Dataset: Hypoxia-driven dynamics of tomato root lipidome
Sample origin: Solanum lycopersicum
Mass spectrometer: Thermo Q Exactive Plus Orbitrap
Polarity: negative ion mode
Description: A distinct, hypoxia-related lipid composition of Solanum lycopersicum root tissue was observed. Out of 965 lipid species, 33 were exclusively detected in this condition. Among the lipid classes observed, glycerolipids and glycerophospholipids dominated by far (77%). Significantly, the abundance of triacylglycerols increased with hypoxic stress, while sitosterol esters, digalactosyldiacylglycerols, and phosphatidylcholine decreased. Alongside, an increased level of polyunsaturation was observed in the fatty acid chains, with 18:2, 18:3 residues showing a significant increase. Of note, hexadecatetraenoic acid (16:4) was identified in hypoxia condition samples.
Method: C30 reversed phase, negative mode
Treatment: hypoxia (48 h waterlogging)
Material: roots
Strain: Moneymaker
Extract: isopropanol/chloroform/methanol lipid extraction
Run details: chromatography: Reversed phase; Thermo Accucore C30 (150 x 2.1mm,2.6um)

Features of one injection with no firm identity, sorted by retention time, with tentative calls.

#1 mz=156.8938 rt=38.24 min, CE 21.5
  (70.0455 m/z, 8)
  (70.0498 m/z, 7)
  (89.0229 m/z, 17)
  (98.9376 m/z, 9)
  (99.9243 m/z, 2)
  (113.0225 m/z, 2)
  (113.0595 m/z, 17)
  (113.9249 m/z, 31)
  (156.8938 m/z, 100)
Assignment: Likely inorganic or metal-containing ion. The spectrum may be mixed.

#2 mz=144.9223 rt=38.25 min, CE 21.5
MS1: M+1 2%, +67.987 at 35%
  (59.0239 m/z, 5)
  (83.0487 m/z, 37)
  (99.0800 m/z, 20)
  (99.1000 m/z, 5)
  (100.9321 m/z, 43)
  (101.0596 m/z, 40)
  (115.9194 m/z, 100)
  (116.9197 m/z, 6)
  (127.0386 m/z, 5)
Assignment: Likely inorganic or metal-containing ion.

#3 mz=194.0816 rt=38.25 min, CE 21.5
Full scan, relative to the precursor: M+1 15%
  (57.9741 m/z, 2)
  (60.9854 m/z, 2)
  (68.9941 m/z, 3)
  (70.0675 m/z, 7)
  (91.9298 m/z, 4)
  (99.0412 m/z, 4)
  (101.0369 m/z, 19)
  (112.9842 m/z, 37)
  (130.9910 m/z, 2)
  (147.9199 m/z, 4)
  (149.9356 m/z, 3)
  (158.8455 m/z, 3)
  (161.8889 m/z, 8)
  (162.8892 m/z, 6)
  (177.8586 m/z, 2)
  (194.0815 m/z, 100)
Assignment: Likely inorganic or metal-containing ion. A better scan would help confirm this.

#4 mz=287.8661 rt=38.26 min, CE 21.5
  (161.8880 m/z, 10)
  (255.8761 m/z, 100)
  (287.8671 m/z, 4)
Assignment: Likely inorganic or metal-containing ion. A better scan would help confirm this.

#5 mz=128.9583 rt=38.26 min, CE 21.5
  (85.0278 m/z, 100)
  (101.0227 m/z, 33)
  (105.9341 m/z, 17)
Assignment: Likely inorganic or metal-containing ion. A better scan would help confirm this. The spectrum may be mixed.

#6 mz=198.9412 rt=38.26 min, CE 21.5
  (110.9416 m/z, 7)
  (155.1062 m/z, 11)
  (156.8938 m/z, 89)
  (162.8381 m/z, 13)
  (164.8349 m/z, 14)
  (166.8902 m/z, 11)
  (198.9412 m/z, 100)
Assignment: Likely inorganic or metal-containing ion. The spectrum may be mixed.

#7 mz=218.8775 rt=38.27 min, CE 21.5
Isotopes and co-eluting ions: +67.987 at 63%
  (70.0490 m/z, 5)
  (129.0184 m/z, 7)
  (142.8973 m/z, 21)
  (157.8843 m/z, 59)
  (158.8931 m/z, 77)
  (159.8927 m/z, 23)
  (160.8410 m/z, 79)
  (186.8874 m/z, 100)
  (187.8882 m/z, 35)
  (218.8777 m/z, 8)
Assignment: Likely inorganic or metal-containing ion.

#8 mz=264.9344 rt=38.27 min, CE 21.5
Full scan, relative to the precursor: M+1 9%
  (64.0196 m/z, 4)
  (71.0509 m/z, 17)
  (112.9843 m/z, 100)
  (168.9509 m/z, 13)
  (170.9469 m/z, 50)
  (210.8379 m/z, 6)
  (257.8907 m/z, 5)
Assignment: Likely inorganic or metal-containing ion.

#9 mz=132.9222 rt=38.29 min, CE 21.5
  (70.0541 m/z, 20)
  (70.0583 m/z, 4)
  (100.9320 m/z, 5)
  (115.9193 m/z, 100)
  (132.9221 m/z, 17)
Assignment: Likely inorganic or metal-containing ion. A better scan would help confirm this.

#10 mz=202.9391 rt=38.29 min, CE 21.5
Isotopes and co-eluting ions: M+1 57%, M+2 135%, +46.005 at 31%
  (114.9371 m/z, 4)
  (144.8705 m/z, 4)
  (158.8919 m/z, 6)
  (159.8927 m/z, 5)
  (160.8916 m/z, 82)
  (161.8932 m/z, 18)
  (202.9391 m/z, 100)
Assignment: Likely inorganic or metal-containing ion.

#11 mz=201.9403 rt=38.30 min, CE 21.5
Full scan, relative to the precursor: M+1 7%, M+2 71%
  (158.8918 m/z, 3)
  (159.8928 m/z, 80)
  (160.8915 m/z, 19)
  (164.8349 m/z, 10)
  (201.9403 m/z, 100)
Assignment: Likely inorganic or metal-containing ion.

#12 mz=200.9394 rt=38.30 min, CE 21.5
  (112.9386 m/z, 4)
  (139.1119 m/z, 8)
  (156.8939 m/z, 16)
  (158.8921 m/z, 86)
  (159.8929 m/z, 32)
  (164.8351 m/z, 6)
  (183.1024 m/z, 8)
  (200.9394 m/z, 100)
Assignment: Likely inorganic or metal-containing ion. The spectrum may be mixed.

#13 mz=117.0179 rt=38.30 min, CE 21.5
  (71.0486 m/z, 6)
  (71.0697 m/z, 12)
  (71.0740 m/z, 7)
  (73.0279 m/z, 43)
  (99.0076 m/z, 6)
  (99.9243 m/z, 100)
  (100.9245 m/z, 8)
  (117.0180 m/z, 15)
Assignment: Likely inorganic or metal-containing ion. The spectrum may be mixed.

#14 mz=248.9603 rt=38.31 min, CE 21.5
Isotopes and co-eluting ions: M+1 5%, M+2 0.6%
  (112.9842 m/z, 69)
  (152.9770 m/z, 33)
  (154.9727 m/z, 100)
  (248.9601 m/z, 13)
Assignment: Likely inorganic or metal-containing ion.

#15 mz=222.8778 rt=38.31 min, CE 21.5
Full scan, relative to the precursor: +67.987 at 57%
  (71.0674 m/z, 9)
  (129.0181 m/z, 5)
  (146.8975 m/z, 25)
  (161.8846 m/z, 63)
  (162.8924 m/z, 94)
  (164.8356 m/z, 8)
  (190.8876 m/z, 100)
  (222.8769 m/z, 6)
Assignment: Likely inorganic or metal-containing ion.

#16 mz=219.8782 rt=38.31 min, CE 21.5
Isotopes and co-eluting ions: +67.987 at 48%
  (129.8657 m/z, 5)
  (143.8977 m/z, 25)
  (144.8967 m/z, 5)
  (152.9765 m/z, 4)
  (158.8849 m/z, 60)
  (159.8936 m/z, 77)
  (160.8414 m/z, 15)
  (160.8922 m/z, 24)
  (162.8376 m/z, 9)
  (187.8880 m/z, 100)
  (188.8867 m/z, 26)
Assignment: Likely inorganic or metal-containing ion.

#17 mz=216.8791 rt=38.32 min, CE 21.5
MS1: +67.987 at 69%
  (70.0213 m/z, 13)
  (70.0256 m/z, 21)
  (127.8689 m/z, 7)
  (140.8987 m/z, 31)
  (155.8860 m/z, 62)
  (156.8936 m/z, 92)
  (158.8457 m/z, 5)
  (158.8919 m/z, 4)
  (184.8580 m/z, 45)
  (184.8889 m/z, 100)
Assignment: Likely inorganic or metal-containing ion.

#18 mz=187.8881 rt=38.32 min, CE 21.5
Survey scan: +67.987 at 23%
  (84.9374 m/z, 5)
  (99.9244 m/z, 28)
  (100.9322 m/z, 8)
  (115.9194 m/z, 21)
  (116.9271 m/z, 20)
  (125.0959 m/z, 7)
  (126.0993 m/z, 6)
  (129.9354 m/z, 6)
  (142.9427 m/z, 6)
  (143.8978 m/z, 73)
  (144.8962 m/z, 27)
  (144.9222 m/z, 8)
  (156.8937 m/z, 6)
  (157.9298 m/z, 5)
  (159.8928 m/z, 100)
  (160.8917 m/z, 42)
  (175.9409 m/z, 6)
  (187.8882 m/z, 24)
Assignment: Likely inorganic or metal-containing ion.

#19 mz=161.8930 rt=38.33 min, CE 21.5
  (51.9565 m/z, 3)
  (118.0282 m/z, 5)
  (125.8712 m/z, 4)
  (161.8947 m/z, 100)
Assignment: Likely inorganic or metal-containing ion. A better scan would help confirm this. The spectrum may be mixed.

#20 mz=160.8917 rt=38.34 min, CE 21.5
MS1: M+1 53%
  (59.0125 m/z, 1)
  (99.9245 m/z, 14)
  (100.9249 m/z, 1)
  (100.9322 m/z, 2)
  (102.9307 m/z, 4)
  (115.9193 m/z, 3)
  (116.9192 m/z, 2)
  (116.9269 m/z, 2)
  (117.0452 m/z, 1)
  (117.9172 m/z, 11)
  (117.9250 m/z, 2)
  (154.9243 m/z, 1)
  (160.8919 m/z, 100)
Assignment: Likely inorganic or metal-containing ion.

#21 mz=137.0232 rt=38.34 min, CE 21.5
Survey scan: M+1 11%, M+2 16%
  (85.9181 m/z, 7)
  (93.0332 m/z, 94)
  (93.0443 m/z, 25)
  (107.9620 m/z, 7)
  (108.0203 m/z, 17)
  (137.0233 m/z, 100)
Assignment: Losses from the precursor: CO2 to 93.0332. Formula: undetermined. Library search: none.

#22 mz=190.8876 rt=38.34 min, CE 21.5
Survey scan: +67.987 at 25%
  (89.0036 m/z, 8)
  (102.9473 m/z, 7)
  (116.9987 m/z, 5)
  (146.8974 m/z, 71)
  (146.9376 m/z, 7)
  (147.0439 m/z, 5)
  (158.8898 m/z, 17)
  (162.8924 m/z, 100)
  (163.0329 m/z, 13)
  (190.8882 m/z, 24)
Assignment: Likely inorganic or metal-containing ion.

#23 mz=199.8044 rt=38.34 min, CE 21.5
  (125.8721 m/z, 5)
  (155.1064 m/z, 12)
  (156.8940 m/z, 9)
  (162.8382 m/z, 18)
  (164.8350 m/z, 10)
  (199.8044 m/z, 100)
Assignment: Likely inorganic or metal-containing ion.

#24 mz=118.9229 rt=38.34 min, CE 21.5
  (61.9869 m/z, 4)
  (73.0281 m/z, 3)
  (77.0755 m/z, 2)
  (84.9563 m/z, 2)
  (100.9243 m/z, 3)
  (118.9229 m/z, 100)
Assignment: Likely inorganic or metal-containing ion. The spectrum may be mixed.

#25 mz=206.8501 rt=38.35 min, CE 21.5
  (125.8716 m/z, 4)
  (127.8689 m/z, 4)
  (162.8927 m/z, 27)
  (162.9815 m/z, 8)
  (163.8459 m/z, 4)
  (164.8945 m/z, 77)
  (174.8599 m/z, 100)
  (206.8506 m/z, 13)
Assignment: Likely inorganic or metal-containing ion. The spectrum may be mixed.
